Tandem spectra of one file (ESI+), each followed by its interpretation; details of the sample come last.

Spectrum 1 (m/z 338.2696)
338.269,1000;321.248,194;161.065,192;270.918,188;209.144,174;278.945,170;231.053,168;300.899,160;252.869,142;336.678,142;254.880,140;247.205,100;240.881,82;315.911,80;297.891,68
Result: Best ion formula, uncertain: C20H36NO3+. This scan alone may not settle the call. Eluted at 6.1 min.

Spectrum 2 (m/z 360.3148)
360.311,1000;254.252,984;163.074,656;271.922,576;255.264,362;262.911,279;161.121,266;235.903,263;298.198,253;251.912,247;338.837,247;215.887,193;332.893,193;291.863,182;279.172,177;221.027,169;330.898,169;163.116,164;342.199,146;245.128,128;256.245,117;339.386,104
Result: Best ion formula, uncertain: C20H42NO4+. This scan alone may not settle the call. Much of the strong signal is not assigned to this ion. Eluted at 6.1 min.

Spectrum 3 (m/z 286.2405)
76.041,1000 (C2H6NO2+);286.240,461 (C16H32NO3+ (precursor));211.204,410 (C14H27O+ loss of C2H5NO2);268.223,103;95.084,96 (C7H11+);218.056,56;76.085,39;277.096,37;123.113,36;212.207,34;254.869,32;109.104,32;193.181,32;268.912,32;269.232,31;268.144,30;115.133,30;200.922,30;194.908,25
Result: Likely Gly-C14:0, CCCCCCCCCCCCCC(=O)NCC(=O)O or a close isomer (C16H31NO3, [M+H]+). Class: Carboxylic acids and derivatives. This scan alone may not settle the call. Eluted at 6.1 min.
Possible structures for C16H31NO3 [M+H]+ (probability): Gly-C14:0, CCCCCCCCCCCCCC(=O)NCC(=O)O: 0.35; something else: 0.65

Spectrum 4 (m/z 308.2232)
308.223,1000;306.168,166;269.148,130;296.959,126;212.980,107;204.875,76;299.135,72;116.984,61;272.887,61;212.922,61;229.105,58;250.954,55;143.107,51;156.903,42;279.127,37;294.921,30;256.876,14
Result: The ion is C16H31NNaO3+. This ion alone may not settle the call. Eluted at 6.1 min.

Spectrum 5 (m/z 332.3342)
332.331,1000 (C23H42N+ (precursor));240.267,120 (C16H34N+ loss of C7H8);91.053,58 (C7H7+);241.275,35;257.954,11;302.909,11;320.003,10;223.928,9;241.248,9;324.403,9;219.918,8;330.195,8;226.909,8;214.913,8;280.891,8;313.165,7;275.166,6;232.852,6;314.918,6;263.260,5
Result: [M]+ of C23H42N; a weak lead is Benzyl-dimethyl-tetradecylammonium, CCCCCCCCCCCCCC[N+](C)(C)Cc1ccccc1 or something close to it. This scan alone may not settle the call. Eluted at 6.2 min.
Possible structures (probability): Benzyl-dimethyl-tetradecylammonium, CCCCCCCCCCCCCC[N+](C)(C)Cc1ccccc1 as [M]+: 0.54; N-benzylhexadecan-1-amine, CCCCCCCCCCCCCCCCNCc1ccccc1 as [M+H]+: 0.04; Piptamine(antibiotic), CCCCCCCCCCCCCCCN(C)Cc1ccccc1 as [M+H]+: 0.03; something else: 0.39

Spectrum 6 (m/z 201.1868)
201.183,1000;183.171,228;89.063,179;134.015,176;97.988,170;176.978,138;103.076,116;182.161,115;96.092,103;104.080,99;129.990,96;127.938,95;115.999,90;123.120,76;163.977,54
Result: Best ion formula, uncertain: C12H25O2+. This scan alone may not settle the call. Eluted at 6.3 min.

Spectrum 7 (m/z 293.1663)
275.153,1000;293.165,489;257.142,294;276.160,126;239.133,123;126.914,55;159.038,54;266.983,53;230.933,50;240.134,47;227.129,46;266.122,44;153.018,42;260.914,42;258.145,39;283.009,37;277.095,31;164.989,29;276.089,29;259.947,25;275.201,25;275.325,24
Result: Ranked ion formulas (unconfirmed): C19H21N2O+ (score 0.75, explains 35%). If right, neutral C19H20N2O, [M+H]+. Eluted at 6.3 min.

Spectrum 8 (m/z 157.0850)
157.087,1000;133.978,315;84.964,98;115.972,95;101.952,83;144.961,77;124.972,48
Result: Likely inorganic or metal-containing ion. This scan alone may not settle the call. Eluted at 6.5 min.

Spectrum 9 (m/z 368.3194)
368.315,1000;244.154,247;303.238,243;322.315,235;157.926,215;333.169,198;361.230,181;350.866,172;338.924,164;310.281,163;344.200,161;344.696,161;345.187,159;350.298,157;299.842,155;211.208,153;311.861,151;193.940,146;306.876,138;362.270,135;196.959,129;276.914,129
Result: Best ion formula, uncertain: C22H42NO3+. This scan alone may not settle the call. Much of the strong signal is not assigned to this ion. Eluted at 6.6 min.

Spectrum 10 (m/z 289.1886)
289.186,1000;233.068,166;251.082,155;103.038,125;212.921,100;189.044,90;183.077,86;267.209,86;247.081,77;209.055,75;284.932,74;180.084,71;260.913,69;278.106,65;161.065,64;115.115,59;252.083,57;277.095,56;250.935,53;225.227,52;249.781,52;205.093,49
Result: Unknown. Eluted at 6.6 min.

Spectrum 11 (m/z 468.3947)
451.365,1000 (C24H51O7+ loss of NH3);468.388,507 (C24H54NO7+ (precursor));452.360,241 (C23H50NO7+ loss of CH4);177.111,229;89.060,113;133.093,87;283.180,85;83.088,73;353.748,57;418.012,56;249.117,55;257.260,54;351.819,49;307.185,48;301.142,46;257.198,46;303.101,41;195.125,40;273.925,36;465.790,35;205.052,34;301.264,33
Result: The ion is C24H54NO7+. Class: Organooxygen compounds. This scan alone may not settle the call. Eluted at 6.7 min.

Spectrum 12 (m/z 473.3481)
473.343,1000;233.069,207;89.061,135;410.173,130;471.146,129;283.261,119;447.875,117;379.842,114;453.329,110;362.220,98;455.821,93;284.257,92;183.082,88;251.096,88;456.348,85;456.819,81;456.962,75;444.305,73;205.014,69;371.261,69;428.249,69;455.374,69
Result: Best ion formula, uncertain: C24H50NaO7+. This ion alone may not settle the call. Eluted at 6.7 min.

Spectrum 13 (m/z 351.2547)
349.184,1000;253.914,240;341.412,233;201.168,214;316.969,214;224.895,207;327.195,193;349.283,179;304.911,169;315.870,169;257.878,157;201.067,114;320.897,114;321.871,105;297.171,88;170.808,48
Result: The ion is C19H36NaO4+. This ion alone may not settle the call. Eluted at 6.8 min.

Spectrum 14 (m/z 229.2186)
229.217,1000 (C14H29O2+ (precursor));103.075,78 (C5H11O2+);85.102,75 (C6H13+);117.092,65 (C6H13O2+);89.063,57;101.058,46 (C5H9O2+);187.167,33 (C11H23O2+ loss of C3H6);103.098,31;121.087,29;139.114,29;86.106,28;97.100,25 (C7H13+);107.087,24 (C8H11+);123.123,23;95.084,22;145.121,21 (C8H17O2+ loss of C6H12);210.108,20;174.135,20;153.130,18;159.135,14;209.182,10;131.108,8 (C7H15O2+ loss of C7H14)
Result: The ion is C14H29O2+. Class: Fatty Acyls. This scan alone may not settle the call. Eluted at 7.0 min.

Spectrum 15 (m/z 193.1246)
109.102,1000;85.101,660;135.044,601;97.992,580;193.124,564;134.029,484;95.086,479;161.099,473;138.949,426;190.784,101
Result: Ranked ion formulas (unconfirmed): C12H17O2+ (score 0.28, explains 51%). Losses from the precursor: CH4O to 161.099. Fragments with one fitting formula: 109.102 C8H13+, 95.086 C7H11+, 85.101 C6H13+. Eluted at 7.0 min.

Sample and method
Organism or sample type: Homo sapiens
Instrument: maXis
Material: facial skin swab
Clinical group: healthy
Method: C18 reverse phase, ESI positive, maXis
Extract: ethanol-water 1:1
Title: Shiseido skin samples
Tags: skin, beauty products
